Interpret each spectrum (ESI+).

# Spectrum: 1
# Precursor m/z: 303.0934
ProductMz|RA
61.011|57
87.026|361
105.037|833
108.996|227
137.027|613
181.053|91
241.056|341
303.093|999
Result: Tentative formulas, best first: C12H20N2O3PS+, score 0.46. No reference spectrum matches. RT = 1.0 min

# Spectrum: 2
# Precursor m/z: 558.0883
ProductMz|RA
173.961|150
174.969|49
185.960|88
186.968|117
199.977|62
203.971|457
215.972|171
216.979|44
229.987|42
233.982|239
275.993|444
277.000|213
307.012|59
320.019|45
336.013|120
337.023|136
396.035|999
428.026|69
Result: Neutral losses: C6H10O5 to 396.035, C12H20O10 to 233.982. No formula scored well. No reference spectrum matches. RT = 1.0 min

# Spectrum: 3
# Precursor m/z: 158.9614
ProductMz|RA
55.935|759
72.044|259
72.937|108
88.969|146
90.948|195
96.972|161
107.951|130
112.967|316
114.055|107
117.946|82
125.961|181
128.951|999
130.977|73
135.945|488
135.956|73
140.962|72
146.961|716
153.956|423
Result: Likely inorganic or metal-containing ion. RT = 1.0 min

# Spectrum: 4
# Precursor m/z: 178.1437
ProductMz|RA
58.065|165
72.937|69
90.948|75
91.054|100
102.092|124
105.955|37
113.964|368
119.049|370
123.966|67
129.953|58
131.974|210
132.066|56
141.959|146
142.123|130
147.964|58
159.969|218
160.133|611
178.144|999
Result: Neutral losses: H2O to 160.133, 2 H2O to 142.123. Main product ions: 160.133 C8H18NO2+, 142.123 C8H16NO+, 58.065 C3H8N+. Tentatively 1-[2-hydroxyethyl(2-hydroxypropyl)amino]propan-2-ol, CC(O)CN(CCO)CC(C)O or a related isomer (C8H19NO3, [M+H]+). RT = 1.0 min

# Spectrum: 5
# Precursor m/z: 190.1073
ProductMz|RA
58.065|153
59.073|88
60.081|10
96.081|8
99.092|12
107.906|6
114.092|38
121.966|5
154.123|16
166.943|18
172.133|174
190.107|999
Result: Neutral losses: C5H8O4 to 58.065. Ion formula C8H16NO4+; adduct and structure open. A better scan would help confirm this. RT = 1.0 min

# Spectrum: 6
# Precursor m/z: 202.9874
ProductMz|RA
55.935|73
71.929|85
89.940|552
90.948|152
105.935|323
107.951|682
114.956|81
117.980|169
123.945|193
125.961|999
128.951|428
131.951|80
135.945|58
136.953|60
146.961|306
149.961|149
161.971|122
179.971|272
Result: Likely inorganic or metal-containing ion. RT = 1.0 min

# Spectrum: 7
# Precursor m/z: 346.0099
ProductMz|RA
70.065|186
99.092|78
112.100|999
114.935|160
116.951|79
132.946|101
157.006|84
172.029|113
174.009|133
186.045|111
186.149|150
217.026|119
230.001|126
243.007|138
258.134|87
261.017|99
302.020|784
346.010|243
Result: Probably not a sample metabolite as such: iron adduct ion, FeC10H14N2O8+. A better scan would help confirm this. RT = 1.0 min

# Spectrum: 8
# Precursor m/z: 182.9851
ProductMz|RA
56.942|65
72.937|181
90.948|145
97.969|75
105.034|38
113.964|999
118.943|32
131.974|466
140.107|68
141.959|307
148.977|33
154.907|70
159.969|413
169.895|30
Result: Likely inorganic or metal-containing ion. RT = 1.0 min

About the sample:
Organism listed for the study: Cyanobacteria
Instrument: Q Exactive
Preparation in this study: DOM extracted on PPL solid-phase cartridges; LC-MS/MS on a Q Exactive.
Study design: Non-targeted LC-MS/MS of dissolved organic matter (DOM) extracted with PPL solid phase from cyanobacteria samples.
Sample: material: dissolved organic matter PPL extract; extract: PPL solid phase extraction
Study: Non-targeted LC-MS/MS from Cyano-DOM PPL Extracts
